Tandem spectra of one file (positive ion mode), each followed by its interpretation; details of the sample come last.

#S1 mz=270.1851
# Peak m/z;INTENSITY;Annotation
270.187;46;C18H24NO+ (precursor)
259.020;18;
229.246;24;
215.185;28;
215.144;18;C15H19O+ (loss of C3H5N)
214.161;100;C15H20N+ (loss of C3H4O)
214.126;17;
212.145;17;C15H18N+ (loss of C3H6O)
186.145;23;
186.126;24;C13H16N+ (loss of C5H8O)
184.113;12;C13H14N+ (loss of C5H10O)
173.109;17;
168.875;5;
Call: Best ion formula, uncertain: C18H24NO+. Elutes at 6.4 min.
Structure candidates, most likely first: Allylprodine, C=CCC1CN(C)CCC1(OC(=O)CC)c1ccccc1 as [M+H-H2O]+, p=26% | CC(=O)CC(C)c1cncc(C2C(C)=CC=CC2C)c1 as [M+H]+, p=3% | not listed, p=71%

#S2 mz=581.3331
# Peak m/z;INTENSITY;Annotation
581.333;100;C29H50NaO10+ (precursor)
569.290;11;
558.344;11;
544.348;13;
460.301;11;
446.309;13;
437.223;20;
423.220;11;
399.226;12;C17H35O10+ (loss of C12H15Na)
393.222;27;C20H34NaO6+ (loss of C9H16O4)
393.175;12;
267.160;15;
263.132;11;
255.090;15;
249.107;14;C12H18NaO4+
227.126;20;
213.117;12;
123.042;11;
Call: Best ion formula, uncertain: C29H50NaO10+. Elutes at 6.3 min.

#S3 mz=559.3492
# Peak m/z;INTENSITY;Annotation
557.304;20;
541.334;51;C29H49O9+ (loss of H2O)
499.335;17;
433.306;18;
415.232;69;C21H35O8+ (loss of C8H16O2)
405.161;18;
398.238;21;
397.224;34;C21H33O7+ (loss of C8H18O3)
372.247;44;
371.246;76;C20H35O6+ (loss of C9H16O4)
307.126;22;
228.125;21;
227.129;100;C12H19O4+
201.163;19;C15H21+
191.101;24;
171.104;29;C9H15O3+
143.107;19;C8H15O2+
91.057;20;
Call: Best ion formula, uncertain: C29H51O10+. Elutes at 6.3 min.

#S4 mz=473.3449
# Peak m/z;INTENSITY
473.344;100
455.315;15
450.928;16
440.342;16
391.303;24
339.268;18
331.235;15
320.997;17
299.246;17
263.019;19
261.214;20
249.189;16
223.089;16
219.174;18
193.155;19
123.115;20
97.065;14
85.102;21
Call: Best ion formula, uncertain: C24H50NaO7+. Another ion of the same compound would help confirm this. Elutes at 6.3 min.

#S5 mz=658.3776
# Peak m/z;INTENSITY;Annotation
656.861;6;
638.308;6;
621.416;7;
578.378;8;
577.362;8;
562.398;58;C27H57NNaO9+ (loss of CH4O3S)
561.396;100;C28H58NaO9+ (loss of H3NO3S)
533.355;11;
506.323;6;
497.755;6;
489.323;7;
417.308;6;
365.141;6;
259.090;9;
189.058;6;C8H13O3S+
165.092;7;C10H13O2+
144.075;7;
133.069;6;C6H13OS+
Call: Best ion formula, uncertain: C28H61NNaO12S+. Another ion of the same compound would help confirm this. Elutes at 6.4 min.

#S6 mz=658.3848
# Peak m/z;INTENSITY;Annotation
639.440;8;
615.299;8;
563.383;9;C27H56NaO10+ (loss of CH5NO2S)
562.397;29;
561.395;100;C28H58NaO9+ (loss of H3NO3S)
539.868;9;
470.326;8;C26H48NO4S+ (loss of C2H13NaO8)
423.329;9;
415.247;7;
380.191;8;C14H31NNaO9+
283.233;7;
275.197;8;
254.174;9;
233.072;9;
193.149;8;
145.100;8;
143.113;9;
138.131;7;
Call: Best ion formula, uncertain: C28H61NNaO12S+. Another ion of the same compound would help confirm this. Elutes at 6.4 min.

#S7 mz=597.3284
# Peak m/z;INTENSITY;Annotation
595.391;9;
595.361;8;
581.382;8;
525.327;7;C25H49O11+ (loss of CH5NaS)
519.372;8;
518.369;21;
517.369;100;C26H54NaO8+ (loss of SO3)
452.234;7;
450.240;8;
369.224;7;
319.229;8;
311.186;8;
305.190;8;
297.110;7;
267.174;7;
225.110;8;
187.108;7;
177.128;7;C12H17O+
Call: Tentatively CCCCCCCCCCCCOCCOCCOCCOCCOCCOCCOCCOS(=O)(=O)O or a related isomer (C26H54O11S, [M+Na]+). Class: Organic sulfuric acids and derivatives. This scan alone may not settle the call. Elutes at 6.4 min.
Structure candidates for C26H54O11S [M+Na]+, most likely first: CCCCCCCCCCCCOCCOCCOCCOCCOCCOCCOCCOS(=O)(=O)O, p=63% | not listed, p=37%

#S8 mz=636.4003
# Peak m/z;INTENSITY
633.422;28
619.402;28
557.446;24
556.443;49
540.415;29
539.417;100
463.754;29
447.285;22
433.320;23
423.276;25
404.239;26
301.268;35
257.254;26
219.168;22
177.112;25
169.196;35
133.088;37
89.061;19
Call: Best ion formula, uncertain: C28H62NO12S+. This scan alone may not settle the call. Elutes at 6.4 min.

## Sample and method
Organism or sample type: Homo sapiens
Acquired on: maXis
Preparation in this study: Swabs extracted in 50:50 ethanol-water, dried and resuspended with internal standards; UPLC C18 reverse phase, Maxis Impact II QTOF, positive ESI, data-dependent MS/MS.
This injection: time: Week 9; clinical group: healthy; material: skin swab, armpit; method: reverse phase C18, positive ESI, Maxis Impact II
Dataset: Lululemon clothes study
Tags: clothes, beauty
